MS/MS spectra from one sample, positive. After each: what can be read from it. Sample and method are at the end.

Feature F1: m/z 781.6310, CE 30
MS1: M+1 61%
226.2769 4
379.2856 4
513.3931 5 C33H53O4+
519.4387 6
521.4465 4
537.4794 6
541.4206 8 C33H58NaO4+
547.4664 4
569.4541 4
781.6312 100 precursor
Best ion formula, uncertain: C48H86NaO6+. Retention time: 1208 s.

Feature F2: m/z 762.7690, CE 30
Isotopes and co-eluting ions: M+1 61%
88.1122 5 C5H14N+
102.1275 100 C6H16N+
Best ion formula, uncertain: C50H100NO3+. Confidence 0.66. Retention time: 1208 s.

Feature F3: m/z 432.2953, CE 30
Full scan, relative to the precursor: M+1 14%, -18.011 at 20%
59.0602 14
69.0283 12
88.1118 100 C5H14N+
102.1276 27 C6H16N+
159.0653 25 C7H11O4+
161.8880 12
Best ion formula, uncertain: C22H42NO7+. Confidence 0.72. Retention time: 1208 s.
Candidates for C22H38O7 [M+NH4]+, with the chance of each: Ascorbyl palmitate, CCCCCCCCCCCCCCCC(=O)OCC(O)C1OC(=O)C(O)=C1O (14%); something else (86%)

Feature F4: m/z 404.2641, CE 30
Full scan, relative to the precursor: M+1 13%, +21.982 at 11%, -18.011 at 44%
73.0070 13
88.1118 100 C5H14N+
102.1275 19 C6H16N+
119.0229 17
142.1426 15
284.3544 16
319.3845 15
Best ion formula, uncertain: C20H38NO7+. This scan alone may not settle the call. Confidence 0.86. Retention time: 1208 s.

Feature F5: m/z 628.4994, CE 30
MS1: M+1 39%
75.8904 19
88.1116 41
89.0598 88 C4H9O2+
133.0860 100 C6H13O3+
Best ion formula, uncertain: C32H70NO10+. Confidence 0.72. Retention time: 1209 s.

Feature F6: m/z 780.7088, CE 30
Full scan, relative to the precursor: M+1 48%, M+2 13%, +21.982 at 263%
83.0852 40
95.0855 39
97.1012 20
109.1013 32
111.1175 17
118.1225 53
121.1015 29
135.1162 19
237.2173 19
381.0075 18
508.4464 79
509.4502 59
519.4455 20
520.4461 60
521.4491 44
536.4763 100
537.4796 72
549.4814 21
Best ion formula, uncertain: C48H94NO6+. Retention time: 1209 s.

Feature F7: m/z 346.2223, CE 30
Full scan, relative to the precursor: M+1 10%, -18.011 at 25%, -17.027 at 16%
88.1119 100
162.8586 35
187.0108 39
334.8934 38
Best ion formula, uncertain: C17H32NO6+. This scan alone may not settle the call. Retention time: 1209 s.

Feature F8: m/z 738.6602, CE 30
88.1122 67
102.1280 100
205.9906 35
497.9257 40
Best ion formula, uncertain: C45H88NO6+. Confidence 0.72. The spectrum may be mixed. Retention time: 1209 s.

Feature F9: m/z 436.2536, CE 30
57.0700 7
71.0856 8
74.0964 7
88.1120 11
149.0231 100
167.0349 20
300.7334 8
By mass alone: 88.1120 C5H14N+, 74.0964 C4H12N+, 71.0856 C5H11+, 57.0700 C4H9+. Formula: undetermined. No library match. The spectrum may be mixed. Retention time: 1209 s.

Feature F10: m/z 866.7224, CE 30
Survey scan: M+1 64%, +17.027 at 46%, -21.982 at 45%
91.0543 25 C7H7+
93.0696 31 C7H9+
95.0854 43 C7H11+
97.1010 20 C7H13+
105.0700 23 C8H9+
107.0856 21 C8H11+
109.1011 34 C8H13+
117.0703 22 C9H9+
119.0852 35 C9H11+
121.1006 35 C9H13+
123.1171 21 C9H15+
131.0856 39 C10H11+
133.1015 28 C10H13+
135.1167 29 C10H15+
145.1013 28 C11H13+
201.1635 35 C15H21+
339.2901 27
547.4724 100 C35H63O4+
Best ion formula, uncertain: C55H96NO6+. Retention time: 1209 s.

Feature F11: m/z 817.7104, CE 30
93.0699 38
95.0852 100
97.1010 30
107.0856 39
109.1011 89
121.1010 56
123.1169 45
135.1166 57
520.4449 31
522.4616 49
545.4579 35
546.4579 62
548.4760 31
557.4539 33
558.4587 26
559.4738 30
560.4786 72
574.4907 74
Best ion formula, uncertain: C51H94NO6+. Retention time: 1210 s.

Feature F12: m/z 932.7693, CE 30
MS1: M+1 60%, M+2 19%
105.0697 61 C8H9+
107.0860 43 C8H11+
109.1010 41 C8H13+
117.0703 50 C9H9+
119.0856 52 C9H11+
121.1013 61 C9H13+
131.0859 51 C10H11+
133.1013 38 C10H13+
135.1172 36 C10H15+
145.1015 52 C11H13+
159.1169 46 C12H15+
173.1337 30
201.1640 65 C15H21+
202.1667 39
325.2748 47
611.5031 63 C40H67O4+
612.5018 100
613.5135 82
Ion formula C60H102NO6+; adduct and structure open. Likely class: Glycerolipids. Confidence 0.93. Retention time: 1210 s.

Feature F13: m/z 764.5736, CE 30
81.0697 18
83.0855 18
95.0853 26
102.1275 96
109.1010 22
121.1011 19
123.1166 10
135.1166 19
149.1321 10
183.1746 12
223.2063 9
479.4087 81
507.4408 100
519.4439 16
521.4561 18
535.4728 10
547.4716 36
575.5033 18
By mass alone: 149.1321 C11H17+, 135.1166 C10H15+, 123.1166 C9H15+, 121.1011 C9H13+, 109.1010 C8H13+, 102.1275 C6H16N+, 95.0853 C7H11+, 83.0855 C6H11+, 81.0697 C6H9+. Formula: undetermined. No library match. The spectrum may be mixed. Retention time: 1210 s.

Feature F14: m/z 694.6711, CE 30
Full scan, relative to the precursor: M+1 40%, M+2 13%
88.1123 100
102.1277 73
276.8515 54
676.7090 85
Best ion formula, uncertain: C44H88NO4+. This scan alone may not settle the call. Confidence 0.81. Retention time: 1210 s.

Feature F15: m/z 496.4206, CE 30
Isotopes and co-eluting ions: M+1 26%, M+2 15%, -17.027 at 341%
88.1124 29
89.0596 82
121.0447 16
133.0852 100
177.1139 17
198.7857 16
225.8008 15
283.1755 30 C12H27O7+
445.5431 15
470.3261 19
Best ion formula, uncertain: C26H58NO7+. Confidence 0.68. Retention time: 1210 s.

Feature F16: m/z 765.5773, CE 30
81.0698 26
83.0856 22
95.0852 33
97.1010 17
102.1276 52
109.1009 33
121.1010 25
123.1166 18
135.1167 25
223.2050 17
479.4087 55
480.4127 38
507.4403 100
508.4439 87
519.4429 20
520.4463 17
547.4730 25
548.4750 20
By mass alone: 135.1167 C10H15+, 123.1166 C9H15+, 121.1010 C9H13+, 109.1009 C8H13+, 102.1276 C6H16N+, 97.1010 C7H13+, 95.0852 C7H11+, 83.0856 C6H11+, 81.0698 C6H9+. Formula: undetermined. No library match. The spectrum may be mixed. Retention time: 1210 s.

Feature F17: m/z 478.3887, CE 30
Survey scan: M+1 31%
88.1119 100 C5H14N+
Ion formula C29H52NO4+; adduct and structure open. Likely class: Steroids and steroid derivatives. This scan alone may not settle the call. Confidence 0.93. Retention time: 1211 s.

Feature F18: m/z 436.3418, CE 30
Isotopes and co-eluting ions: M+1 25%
57.0700 13 C4H9+
71.0854 19 C5H11+
74.0964 12
83.0276 9
88.1121 15
149.0230 100 C8H5O3+
167.0337 22 C8H7O4+
C26H46NO4+; most likely C26H42O4 as [M+NH4]+. No structure assigned. Likely class: Benzene and substituted derivatives. Confidence 0.91. Retention time: 1211 s.
Candidates for C26H42O4 [M+NH4]+, with the chance of each: Dinonyl phthalate, CCCCCCCCCOC(=O)c1ccccc1C(=O)OCCCCCCCCC (11%); Octyl decyl phthalate, CCCCCCCCCCOC(=O)c1ccccc1C(=O)OCCCCCCCC (5%); 1-O-heptyl 2-O-undecyl benzene-1,2-dicarboxylate, CCCCCCCCCCCOC(=O)c1ccccc1C(=O)OCCCCCCC (4%); bis(2-ethylheptyl) benzene-1,2-dicarboxylate, CCCCCC(CC)COC(=O)c1ccccc1C(=O)OCC(CC)CCCCC (3%); something else (77%)

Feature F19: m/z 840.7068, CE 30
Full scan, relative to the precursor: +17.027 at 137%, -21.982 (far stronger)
91.0539 12 C7H7+
93.0695 16 C7H9+
95.0854 35 C7H11+
97.1013 12 C7H13+
107.0852 15 C8H11+
109.1010 26 C8H13+
119.0853 14 C9H11+
121.1012 29 C9H13+
131.0856 10 C10H11+
135.1165 27 C10H15+
149.1333 11
173.1307 11
231.1756 11
325.2740 21 C20H37O3+
521.4611 14
549.4830 19
555.4384 46 C36H59O4+
575.5020 100 C37H67O4+
Best ion formula, uncertain: C53H94NO6+. Retention time: 1211 s.

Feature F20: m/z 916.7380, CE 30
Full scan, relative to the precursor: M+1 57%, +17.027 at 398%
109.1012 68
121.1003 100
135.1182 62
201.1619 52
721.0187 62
Best ion formula, uncertain: C59H98NO6+. Retention time: 1211 s.

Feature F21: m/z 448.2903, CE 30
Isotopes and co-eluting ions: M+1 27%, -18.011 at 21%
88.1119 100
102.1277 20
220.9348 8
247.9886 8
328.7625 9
By mass alone: 102.1277 C6H16N+, 88.1119 C5H14N+. Ranked ion formulas (unconfirmed): C22H42NO8+, score 0.47. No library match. Retention time: 1212 s.

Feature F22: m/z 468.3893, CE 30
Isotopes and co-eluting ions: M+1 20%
51.9733 20
88.1121 41
89.0597 86
102.1277 22
133.0853 100
177.1130 27
183.9880 24
212.8157 19
283.1750 47 C12H27O7+
Best ion formula, uncertain: C24H54NO7+. Likely class: Organooxygen compounds. Confidence 0.77. Retention time: 1212 s.

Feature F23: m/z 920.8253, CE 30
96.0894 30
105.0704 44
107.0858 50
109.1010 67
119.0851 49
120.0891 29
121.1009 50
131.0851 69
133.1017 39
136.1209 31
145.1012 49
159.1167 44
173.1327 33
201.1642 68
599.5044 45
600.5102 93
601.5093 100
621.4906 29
By mass alone: 159.1167 C12H15+, 145.1012 C11H13+, 131.0851 C10H11+, 121.1009 C9H13+, 119.0851 C9H11+, 109.1010 C8H13+, 107.0858 C8H11+. Formula: undetermined. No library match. The spectrum may be mixed. Retention time: 1212 s.

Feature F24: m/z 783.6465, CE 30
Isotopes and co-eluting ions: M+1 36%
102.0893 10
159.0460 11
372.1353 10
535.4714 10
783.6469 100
Ion formula C48H88NaO6+; adduct and structure open. This scan alone may not settle the call. Retention time: 1212 s.

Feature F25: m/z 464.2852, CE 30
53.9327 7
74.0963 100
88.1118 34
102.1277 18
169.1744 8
By mass alone: 102.1277 C6H16N+, 88.1118 C5H14N+, 74.0963 C4H12N+. Ranked ion formulas (unconfirmed): C22H42NO9+, score 0.85. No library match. The spectrum may be mixed. Retention time: 1212 s.

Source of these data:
Species: Caenorhabditis elegans
Acquired on: Thermo Orbitrap ID-X Tribrid
Genotype: osm-8(dr170) mutant
Medium: NGM plates with OP50, 51 mM NaCl
Time: day 1 adult
Method: positive mode lipidomics, C18
Material: whole worms (day 1 adults)
Run details: sample source: C.Elegans tissue
Dataset: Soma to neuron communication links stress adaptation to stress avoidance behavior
